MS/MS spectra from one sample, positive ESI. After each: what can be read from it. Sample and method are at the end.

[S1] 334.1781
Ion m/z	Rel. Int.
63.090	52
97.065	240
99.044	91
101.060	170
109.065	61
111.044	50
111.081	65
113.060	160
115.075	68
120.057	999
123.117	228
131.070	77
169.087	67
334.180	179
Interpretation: Small ions: 131.070 C6H11O3+, 123.117 C9H15+, 115.075 C6H11O2+, 113.060 C6H9O2+, 111.044 C6H7O2+, 109.065 C7H9O+, 101.060 C5H9O2+, 99.044 C5H7O2+, 97.065 C6H9O+. Formula candidates: C15H29NO5P+, score 0.38; C16H29ClNO4+, score 0.29. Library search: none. The spectrum may be mixed. Elutes at 116 s. CE 30.

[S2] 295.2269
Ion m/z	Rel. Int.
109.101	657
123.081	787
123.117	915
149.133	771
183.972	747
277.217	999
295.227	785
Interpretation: The ion is C18H31O3+. Estimated probability 1.00. The spectrum may be mixed. Elutes at 117 s. CE 30.
Annotated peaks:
  109.101 C8H13+
  123.081 C8H11O+
  123.117 C9H15+
  149.133 C11H17+
  295.227 C18H31O3+ precursor

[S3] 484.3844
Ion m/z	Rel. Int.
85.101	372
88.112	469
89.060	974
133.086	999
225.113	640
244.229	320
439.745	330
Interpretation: The ion is C24H54NO8+. This scan alone may not settle the call. Estimated probability 0.97. The spectrum may be mixed. Elutes at 119 s. CE 30.
Annotated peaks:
  85.101 C6H13+
  89.060 C4H9O2+
  133.086 C6H13O3+

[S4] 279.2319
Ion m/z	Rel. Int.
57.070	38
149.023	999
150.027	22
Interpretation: The ion is C18H31O2+. This scan alone may not settle the call. Much of the strong signal is not assigned to this ion. The spectrum may be mixed. Elutes at 118 s. CE 30.

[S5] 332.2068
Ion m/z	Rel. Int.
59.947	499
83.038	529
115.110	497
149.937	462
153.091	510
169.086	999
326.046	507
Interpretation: Tentative composition C16H30NO6+. This scan alone may not settle the call. Much of the strong signal is not assigned to this ion. The spectrum may be mixed. Elutes at 116 s. CE 30.

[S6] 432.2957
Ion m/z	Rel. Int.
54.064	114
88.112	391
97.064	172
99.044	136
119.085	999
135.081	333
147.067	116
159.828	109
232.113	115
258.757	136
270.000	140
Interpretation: Formula candidates: C22H42NO7+, score 0.68. Under C22H42NO7+: fragment formulas: 135.081 C9H11O+, 119.085 C9H11+, 99.044 C5H7O2+, 97.064 C6H9O+. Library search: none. The spectrum may be mixed. Elutes at 118 s. CE 30.

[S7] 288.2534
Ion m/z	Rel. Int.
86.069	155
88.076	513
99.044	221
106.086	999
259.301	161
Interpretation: C16H34NO3+; most likely C16H33NO3 as [M+H]+. No structure assigned. Estimated probability 0.89. The spectrum may be mixed. Elutes at 119 s. CE 30.
Annotated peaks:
  88.076 C4H10NO+
  99.044 C5H7O2+
  106.086 C4H12NO2+
Ranked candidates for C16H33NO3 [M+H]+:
  Lauryl diethanolamide, CCCCCCCCCCCC(=O)N(CCO)CCO, p=32%
  something else, p=68%

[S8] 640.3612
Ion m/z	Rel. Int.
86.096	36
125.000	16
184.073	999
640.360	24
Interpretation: Tentative composition C33H55NO9P+. Elutes at 117 s. CE 30.
Annotated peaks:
  184.073 C5H15NO4P+
  640.360 C33H55NO9P+ precursor

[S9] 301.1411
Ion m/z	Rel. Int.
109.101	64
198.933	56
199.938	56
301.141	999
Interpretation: Tentative composition C16H22NaO4+. This scan alone may not settle the call. Elutes at 117 s. CE 30.

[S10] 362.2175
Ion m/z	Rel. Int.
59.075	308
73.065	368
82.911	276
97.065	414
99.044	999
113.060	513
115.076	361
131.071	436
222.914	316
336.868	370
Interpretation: C17H32NO7+; most likely C17H28O7 as [M+NH4]+. No structure assigned. Estimated probability 0.71. Elutes at 117 s. CE 30.
Annotated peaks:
  73.065 C4H9O+
  97.065 C6H9O+
  99.044 C5H7O2+
  113.060 C6H9O2+
  115.076 C6H11O2+
  131.071 C6H11O3+
Ranked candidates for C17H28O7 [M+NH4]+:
  [6-oxo-6-(2-prop-2-enoyloxyethoxy)hexyl] 6-hydroxyhexanoate, C=CC(=O)OCCOC(=O)CCCCCOC(=O)CCCCCO, p=43%
  something else, p=57%

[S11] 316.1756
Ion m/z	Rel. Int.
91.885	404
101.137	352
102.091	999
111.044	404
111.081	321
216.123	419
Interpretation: The ion is C15H26NO6+. This scan alone may not settle the call. Estimated probability 0.91. The spectrum may be mixed. Elutes at 119 s. CE 30.
Annotated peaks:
  102.091 C5H12NO+
  111.044 C6H7O2+
  216.123 C10H18NO4+

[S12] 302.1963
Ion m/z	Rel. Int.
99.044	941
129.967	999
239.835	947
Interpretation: The ion is C15H28NO5+. This scan alone may not settle the call. The spectrum may be mixed. Elutes at 117 s. CE 30.

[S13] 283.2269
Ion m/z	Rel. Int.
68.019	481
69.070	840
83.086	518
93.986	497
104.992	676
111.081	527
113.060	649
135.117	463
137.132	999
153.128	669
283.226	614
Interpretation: Tentative composition C17H31O3+. This scan alone may not settle the call. Estimated probability 0.73. The spectrum may be mixed. Elutes at 117 s. CE 30.
Annotated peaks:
  69.070 C5H9+
  83.086 C6H11+
  111.081 C7H11O+
  113.060 C6H9O2+
  135.117 C10H15+
  137.132 C10H17+
  153.128 C10H17O+
  283.226 C17H31O3+ precursor
Ranked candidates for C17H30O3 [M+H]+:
  CCOC(=O)C=C(C)C=CCC(C)CCC(O)C(C)C, p=10%
  something else, p=90%

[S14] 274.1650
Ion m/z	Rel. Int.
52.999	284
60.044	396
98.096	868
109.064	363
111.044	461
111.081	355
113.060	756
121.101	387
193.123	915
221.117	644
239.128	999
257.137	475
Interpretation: Tentative composition C13H24NO5+. Estimated probability 0.71. The spectrum may be mixed. Elutes at 117 s. CE 30.
Annotated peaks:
  60.044 C2H6NO+
  98.096 C6H12N+
  109.064 C7H9O+
  111.044 C6H7O2+
  111.081 C7H11O+
  113.060 C6H9O2+
  121.101 C9H13+
  193.123 C12H17O2+ (CH7NO3 lost)
  221.117 C13H17O3+ (2 H2O + NH3 lost)
  239.128 C13H19O4+ (H2O + NH3 lost)
  257.137 C13H21O5+ (NH3 lost)

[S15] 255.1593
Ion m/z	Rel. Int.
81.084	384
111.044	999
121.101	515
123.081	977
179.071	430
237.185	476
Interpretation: Tentative composition C14H23O4+. This scan alone may not settle the call. Estimated probability 0.77. The spectrum may be mixed. Elutes at 119 s. CE 30.
Annotated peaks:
  111.044 C6H7O2+
  121.101 C9H13+
  123.081 C8H11O+

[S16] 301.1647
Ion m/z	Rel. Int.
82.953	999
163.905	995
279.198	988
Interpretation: Tentative composition C15H25O6+. This scan alone may not settle the call. The spectrum may be mixed. Elutes at 116 s. CE 30.

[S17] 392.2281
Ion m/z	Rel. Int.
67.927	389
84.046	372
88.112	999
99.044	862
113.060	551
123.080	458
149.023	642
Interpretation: Tentative composition C18H34NO8+. This scan alone may not settle the call. Estimated probability 0.79. The spectrum may be mixed. Elutes at 117 s. CE 30.
Annotated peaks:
  88.112 C5H14N+
  99.044 C5H7O2+
  113.060 C6H9O2+
  123.080 C8H11O+
  149.023 C8H5O3+

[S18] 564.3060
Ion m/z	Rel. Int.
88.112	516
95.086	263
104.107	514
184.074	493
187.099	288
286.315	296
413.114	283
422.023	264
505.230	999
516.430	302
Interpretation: Tentative composition C28H48NNaO7P+. Elutes at 119 s. CE 30.

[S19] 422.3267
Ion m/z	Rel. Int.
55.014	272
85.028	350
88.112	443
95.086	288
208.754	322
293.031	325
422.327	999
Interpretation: Tentative composition C25H44NO4+. This scan alone may not settle the call. Estimated probability 0.88. The spectrum may be mixed. Elutes at 117 s. CE 30.
Annotated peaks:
  85.028 C4H5O2+
  88.112 C5H14N+
  95.086 C7H11+
  422.327 C25H44NO4+ precursor

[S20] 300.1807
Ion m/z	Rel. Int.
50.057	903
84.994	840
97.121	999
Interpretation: Tentative composition C15H26NO5+. This scan alone may not settle the call. Much of the strong signal is not assigned to this ion. Elutes at 116 s. CE 30.

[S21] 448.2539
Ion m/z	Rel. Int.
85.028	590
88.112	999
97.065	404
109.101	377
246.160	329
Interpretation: The ion is C21H38NO9+. This scan alone may not settle the call. Estimated probability 0.96. The spectrum may be mixed. Elutes at 119 s. CE 30.
Annotated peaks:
  85.028 C4H5O2+
  88.112 C5H14N+
  97.065 C6H9O+
  109.101 C8H13+

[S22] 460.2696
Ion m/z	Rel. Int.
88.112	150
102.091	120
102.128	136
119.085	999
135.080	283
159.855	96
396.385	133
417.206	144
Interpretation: Tentative composition C26H38NO6+. This scan alone may not settle the call. Estimated probability 0.80. The spectrum may be mixed. Elutes at 118 s. CE 30.
Annotated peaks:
  119.085 C9H11+
  135.080 C9H11O+

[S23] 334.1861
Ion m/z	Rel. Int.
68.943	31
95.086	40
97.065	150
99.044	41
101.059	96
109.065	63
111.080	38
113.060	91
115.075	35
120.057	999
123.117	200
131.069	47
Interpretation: Tentative composition C15H28NO7+. Another ion of the same compound would help confirm this. Estimated probability 0.71. The spectrum may be mixed. Elutes at 118 s. CE 30.
Annotated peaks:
  95.086 C7H11+
  97.065 C6H9O+
  99.044 C5H7O2+
  101.059 C5H9O2+
  109.065 C7H9O+
  113.060 C6H9O2+
  120.057 C8H8O+•
  123.117 C9H15+
  131.069 C6H11O3+

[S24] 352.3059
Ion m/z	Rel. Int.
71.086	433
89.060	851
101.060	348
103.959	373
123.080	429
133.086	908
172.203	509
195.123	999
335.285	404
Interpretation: Tentative composition C18H42NO5+. Estimated probability 0.55. The spectrum may be mixed. Elutes at 119 s. CE 30.
Annotated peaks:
  71.086 C5H11+
  101.060 C5H9O2+
  123.080 C8H11O+
  195.123 C8H19O5+
Ranked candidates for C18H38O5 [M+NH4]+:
  2-[2-[2-(2-decoxyethoxy)ethoxy]ethoxy]ethanol, CCCCCCCCCCOCCOCCOCCOCCO, p=39%
  something else, p=61%

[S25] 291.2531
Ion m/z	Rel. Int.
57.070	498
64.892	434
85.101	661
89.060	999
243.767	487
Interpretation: C16H35O4+; most likely C16H34O4 as [M+H]+. No structure assigned. Estimated probability 0.86. Elutes at 119 s. CE 30.
Annotated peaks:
  57.070 C4H9+
  85.101 C6H13+
Ranked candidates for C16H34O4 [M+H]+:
  2-[2-(2-decoxyethoxy)ethoxy]ethanol, CCCCCCCCCCOCCOCCOCCO, p=26%
  something else, p=74%

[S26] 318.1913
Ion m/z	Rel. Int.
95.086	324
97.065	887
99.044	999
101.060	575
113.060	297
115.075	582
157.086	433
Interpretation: Tentative composition C15H28NO6+. Estimated probability 0.87. Elutes at 117 s. CE 30.
Annotated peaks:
  95.086 C7H11+
  97.065 C6H9O+
  99.044 C5H7O2+
  101.060 C5H9O2+
  113.060 C6H9O2+
  115.075 C6H11O2+
  157.086 C8H13O3+

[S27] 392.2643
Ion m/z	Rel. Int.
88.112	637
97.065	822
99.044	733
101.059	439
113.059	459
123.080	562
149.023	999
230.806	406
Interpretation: Tentative composition C19H38NO7+. Estimated probability 0.61. The spectrum may be mixed. Elutes at 119 s. CE 30.
Annotated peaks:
  88.112 C5H14N+
  97.065 C6H9O+
  99.044 C5H7O2+
  101.059 C5H9O2+
  113.059 C6H9O2+
  123.080 C8H11O+
  149.023 C8H5O3+

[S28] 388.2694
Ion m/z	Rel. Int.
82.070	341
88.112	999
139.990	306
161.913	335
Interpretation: Tentative composition C20H38NO6+. This scan alone may not settle the call. Estimated probability 0.71. The spectrum may be mixed. Elutes at 119 s. CE 30.
Annotated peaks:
  88.112 C5H14N+

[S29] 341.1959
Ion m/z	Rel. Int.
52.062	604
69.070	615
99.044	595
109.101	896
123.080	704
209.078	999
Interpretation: Tentative composition C18H29O6+. This scan alone may not settle the call. Estimated probability 0.83. The spectrum may be mixed. Elutes at 119 s. CE 30.
Annotated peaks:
  69.070 C5H9+
  99.044 C5H7O2+
  109.101 C8H13+
  123.080 C8H11O+

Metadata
Sample origin: Caenorhabditis elegans
Instrument: Thermo Orbitrap ID-X Tribrid
Study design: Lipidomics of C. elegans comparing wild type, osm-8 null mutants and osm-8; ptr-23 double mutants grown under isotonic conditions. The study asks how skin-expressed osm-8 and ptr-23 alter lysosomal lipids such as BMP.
Medium: NGM plates with OP50, 51 mM NaCl
Genotype: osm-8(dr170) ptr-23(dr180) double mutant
Material: whole worms (day 1 adults)
Time: day 1 adult
Method: positive mode lipidomics, C18
Study: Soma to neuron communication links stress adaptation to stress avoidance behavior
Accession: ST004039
